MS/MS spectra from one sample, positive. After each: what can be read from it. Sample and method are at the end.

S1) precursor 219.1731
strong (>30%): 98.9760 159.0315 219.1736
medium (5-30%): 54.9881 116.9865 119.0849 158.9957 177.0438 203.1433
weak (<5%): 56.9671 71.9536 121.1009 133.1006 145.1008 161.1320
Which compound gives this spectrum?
The ion is C15H23O+. This scan alone may not settle the call. Some main peaks are unassigned, so the spectrum may be mixed. RT 250 s.

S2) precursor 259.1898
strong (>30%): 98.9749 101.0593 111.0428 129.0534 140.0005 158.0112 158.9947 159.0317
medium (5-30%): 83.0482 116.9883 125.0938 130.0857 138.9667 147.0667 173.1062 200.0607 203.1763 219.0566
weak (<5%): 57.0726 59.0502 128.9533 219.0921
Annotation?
Ion formula probably C14H27O4+. This scan alone may not settle the call. RT 253 s.

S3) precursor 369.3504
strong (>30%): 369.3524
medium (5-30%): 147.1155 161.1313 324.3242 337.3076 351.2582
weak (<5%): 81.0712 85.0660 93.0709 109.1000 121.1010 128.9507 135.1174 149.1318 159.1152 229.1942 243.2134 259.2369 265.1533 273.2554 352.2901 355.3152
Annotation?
The ion is C27H45+. This scan alone may not settle the call. RT 253 s.

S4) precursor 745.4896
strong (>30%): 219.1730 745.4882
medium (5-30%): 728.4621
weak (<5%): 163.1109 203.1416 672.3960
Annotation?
[M+NH4]+ of C44H61N3O6; best candidate, uncertain: CC(C)(C)c1cc(Cn2c(=O)n(Cc3cc(C(C)(C)C)c(O)c(C(C)(C)C)c3)c(=O)n(Cc3cc(C(C)(C)C)c(O)c(C(C)(C)C)c3)c2=O)ccc1O. Confidence 0.67. RT 257 s.
Fragment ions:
  219.1730: C15H23O+
  728.4621: C44H62N3O6+ loss of NH3
  745.4882: C44H65N4O6+ precursor
Ranked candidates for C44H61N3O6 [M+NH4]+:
  67% CC(C)(C)c1cc(Cn2c(=O)n(Cc3cc(C(C)(C)C)c(O)c(C(C)(C)C)c3)c(=O)n(Cc3cc(C(C)(C)C)c(O)c(C(C)(C)C)c3)c2=O)ccc1O
  33% other

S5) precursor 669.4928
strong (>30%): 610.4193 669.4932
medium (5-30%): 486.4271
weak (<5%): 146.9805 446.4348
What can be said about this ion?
Tentatively the lipid SM 30:1;O2 (C35H71N2O6P, [M+Na]+). Confidence 0.68. RT 264 s.
Fragment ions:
  610.4193: C32H62NNaO6P+ loss of C3H9N
  669.4932: C35H71N2NaO6P+ precursor

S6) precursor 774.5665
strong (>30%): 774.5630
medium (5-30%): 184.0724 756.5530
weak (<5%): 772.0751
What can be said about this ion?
Probably PC 34:2;O, C42H80NO9P, as [M+H]+. Confidence 0.81. RT 265 s.
Fragment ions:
  184.0724: C5H15NO4P+
  756.5530: C42H79NO8P+ loss of H2O
  774.5630: C42H81NO9P+ precursor

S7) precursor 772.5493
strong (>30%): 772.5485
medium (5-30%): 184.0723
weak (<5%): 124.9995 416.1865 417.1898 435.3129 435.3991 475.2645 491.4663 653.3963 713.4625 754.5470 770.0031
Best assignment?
Probably PC 34:3;O, C42H78NO9P, as [M+H]+. This scan alone may not settle the call. Confidence 0.78. RT 273 s.
Fragment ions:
  184.0723: C5H15NO4P+
  772.5485: C42H79NO9P+ precursor

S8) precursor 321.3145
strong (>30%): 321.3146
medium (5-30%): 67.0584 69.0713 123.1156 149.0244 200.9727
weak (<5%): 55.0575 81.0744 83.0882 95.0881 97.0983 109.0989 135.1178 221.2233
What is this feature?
The ion is C22H41O+. This scan alone may not settle the call. RT 273 s.

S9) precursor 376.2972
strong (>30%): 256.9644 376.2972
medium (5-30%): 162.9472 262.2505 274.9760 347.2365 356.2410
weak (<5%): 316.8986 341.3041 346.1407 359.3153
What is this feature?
The ion is C22H43KNO+. Another ion of the same compound would help confirm this. RT 274 s.

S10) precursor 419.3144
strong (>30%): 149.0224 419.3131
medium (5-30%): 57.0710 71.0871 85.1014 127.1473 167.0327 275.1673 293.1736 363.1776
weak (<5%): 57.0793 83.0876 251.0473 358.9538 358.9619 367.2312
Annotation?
Ion C26H43O4+, likely [M+H]+ of C26H42O4; structure open. This scan alone may not settle the call. Confidence 0.84. RT 274 s.
Fragment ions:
  85.1014: C6H13+
  127.1473: C9H19+
  149.0224: C8H5O3+
  167.0327: C8H7O4+
  293.1736: C17H25O4+ loss of C9H18
  419.3131: C26H43O4+ precursor
Ranked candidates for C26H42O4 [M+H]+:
  11% Diisononyl phthalate, CC(C)CCCCCCOC(=O)c1ccccc1C(=O)OCCCCCCC(C)C
  6% bis(4,6-dimethylheptyl) benzene-1,2-dicarboxylate, CC(C)CC(C)CCCOC(=O)c1ccccc1C(=O)OCCCC(C)CC(C)C
  5% bis(4,5-dimethylheptyl) benzene-1,2-dicarboxylate, CCC(C)C(C)CCCOC(=O)c1ccccc1C(=O)OCCCC(C)C(C)CC
  3% bis(4,5,5-trimethylhexyl) benzene-1,2-dicarboxylate, CC(CCCOC(=O)c1ccccc1C(=O)OCCCC(C)C(C)(C)C)C(C)(C)C
  75% other

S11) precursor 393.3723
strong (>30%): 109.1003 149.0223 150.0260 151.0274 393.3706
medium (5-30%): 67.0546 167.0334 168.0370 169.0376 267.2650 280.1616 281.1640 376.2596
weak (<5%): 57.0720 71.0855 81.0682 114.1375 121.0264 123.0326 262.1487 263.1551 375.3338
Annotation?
The ion is C26H49O2+. Another ion of the same compound would help confirm this. RT 276 s.

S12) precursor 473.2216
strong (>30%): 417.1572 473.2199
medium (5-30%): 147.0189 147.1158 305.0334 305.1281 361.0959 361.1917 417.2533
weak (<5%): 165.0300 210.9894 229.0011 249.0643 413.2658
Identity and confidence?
Mass differences fit C4H8 to 417.1572. Fragments with one fitting formula: 147.1158 C11H15+. RT 278 s.

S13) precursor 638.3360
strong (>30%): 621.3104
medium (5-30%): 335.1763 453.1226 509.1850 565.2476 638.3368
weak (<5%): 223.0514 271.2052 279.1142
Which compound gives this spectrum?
Ion formula probably C33H54NO7P2+. Confidence 0.59. RT 280 s.
Fragment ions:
  279.1142: C15H20O3P+
  335.1763: C19H28O3P+
  453.1226: C21H27O7P2+ loss of C12H27N
  509.1850: C25H35O7P2+ loss of C8H19N
  565.2476: C29H43O7P2+ loss of C4H11N
  621.3104: C33H51O7P2+ loss of NH3
  638.3368: C33H54NO7P2+ precursor
Ranked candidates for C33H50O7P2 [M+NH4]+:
  39% CC(C)(C)c1ccc(OP2OCC3(CO2)COP(=O)(Oc2ccc(C(C)(C)C)cc2C(C)(C)C)OC3)c(C(C)(C)C)c1
  61% other

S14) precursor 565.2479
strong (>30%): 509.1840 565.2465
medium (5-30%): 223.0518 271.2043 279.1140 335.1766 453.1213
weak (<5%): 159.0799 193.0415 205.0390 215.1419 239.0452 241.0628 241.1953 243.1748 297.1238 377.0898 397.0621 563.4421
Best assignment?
Ion formula probably C29H43O7P2+. Confidence 0.58. RT 281 s.
Fragment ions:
  159.0799: C11H11O+
  215.1419: C15H19O+
  223.0518: C11H12O3P+
  271.2043: C19H27O+
  279.1140: C15H20O3P+
  297.1238: C15H22O4P+
  335.1766: C19H28O3P+
  377.0898: C15H23O7P2+ loss of C14H20
  453.1213: C21H27O7P2+ loss of C8H16
  509.1840: C25H35O7P2+ loss of C4H8
  565.2465: C29H43O7P2+ precursor

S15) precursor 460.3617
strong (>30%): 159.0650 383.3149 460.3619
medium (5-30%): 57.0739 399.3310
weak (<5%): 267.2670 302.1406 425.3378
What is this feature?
Ion formula probably C25H50NO6+. RT 284 s.
Fragment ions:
  159.0650: C7H11O4+
  267.2670: C18H35O+ loss of C7H15NO5
  383.3149: C23H43O4+ loss of C2H7NO2
  460.3619: C25H50NO6+ precursor

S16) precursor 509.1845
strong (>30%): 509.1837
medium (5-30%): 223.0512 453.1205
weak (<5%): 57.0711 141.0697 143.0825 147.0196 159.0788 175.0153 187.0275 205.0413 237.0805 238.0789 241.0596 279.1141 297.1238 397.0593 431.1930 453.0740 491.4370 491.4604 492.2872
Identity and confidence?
Likely metal adduct ion. Confidence 0.66. RT 287 s.

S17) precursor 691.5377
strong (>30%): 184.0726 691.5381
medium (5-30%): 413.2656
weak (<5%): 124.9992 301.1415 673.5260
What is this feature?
Probably SM 32:1;O3, C37H75N2O7P, as [M+H]+. This scan alone may not settle the call. Confidence 0.79. RT 292 s.
Fragment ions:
  184.0726: C5H15NO4P+
  413.2656: C19H42O7P+
  691.5381: C37H76N2O7P+ precursor

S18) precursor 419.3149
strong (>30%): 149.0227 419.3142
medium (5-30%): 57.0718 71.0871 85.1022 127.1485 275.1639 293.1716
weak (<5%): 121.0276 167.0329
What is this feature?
Likely Diisononyl phthalate, CC(C)CCCCCCOC(=O)c1ccccc1C(=O)OCCCCCCC(C)C or a close isomer (C26H42O4, [M+H]+). Confidence 0.76. RT 294 s.
Fragment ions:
  127.1485: C9H19+
  149.0227: C8H5O3+
  167.0329: C8H7O4+
  275.1639: C17H23O3+ loss of C9H20O
  419.3142: C26H43O4+ precursor
Ranked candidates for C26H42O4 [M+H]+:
  76% Diisononyl phthalate, CC(C)CCCCCCOC(=O)c1ccccc1C(=O)OCCCCCCC(C)C
  8% Bis(3,5,5-trimethylhexyl) phthalate, CC(CCOC(=O)c1ccccc1C(=O)OCCC(C)CC(C)(C)C)CC(C)(C)C
  16% other

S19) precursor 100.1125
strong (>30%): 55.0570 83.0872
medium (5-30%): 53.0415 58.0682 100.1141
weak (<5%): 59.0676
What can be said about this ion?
The ion is C6H14N+. Some main peaks are unassigned, so the spectrum may be mixed. RT 299 s.

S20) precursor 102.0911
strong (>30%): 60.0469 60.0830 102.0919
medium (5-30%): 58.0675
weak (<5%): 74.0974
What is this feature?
Ion formula probably C5H12NO+. RT 299 s.

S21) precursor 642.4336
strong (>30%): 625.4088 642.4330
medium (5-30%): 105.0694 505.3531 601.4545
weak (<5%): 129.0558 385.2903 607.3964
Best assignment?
Ion formula probably C38H60NO7+. Confidence 0.51. RT 301 s.
Fragment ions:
  105.0694: C8H9+
  505.3531: C30H49O6+ loss of C8H11NO
  607.3964: C38H55O6+ loss of H2O + NH3
  625.4088: C38H57O7+ loss of NH3
  642.4330: C38H60NO7+ precursor
Ranked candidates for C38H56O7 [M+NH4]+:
  10% CCCCCCCCCCCCCCCC(=O)OCC(O)C1OC(c2ccc(C)cc2)OC2COC(c3ccc(C)cc3)OC21 (in silico)
  90% other

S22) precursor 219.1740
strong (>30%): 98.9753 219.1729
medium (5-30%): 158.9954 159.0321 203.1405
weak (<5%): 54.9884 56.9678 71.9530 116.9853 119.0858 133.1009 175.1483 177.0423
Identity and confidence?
Ion formula probably C15H23O+. The call may need more than this one scan. Some main peaks are unassigned, so the spectrum may be mixed. RT 302 s.

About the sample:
Organism: Homo sapiens
Preparation in this study: Serum lipid extraction.
Material: serum
Clinical group: benign multiple sclerosis
Method: LC-QTOF positive mode
Dataset: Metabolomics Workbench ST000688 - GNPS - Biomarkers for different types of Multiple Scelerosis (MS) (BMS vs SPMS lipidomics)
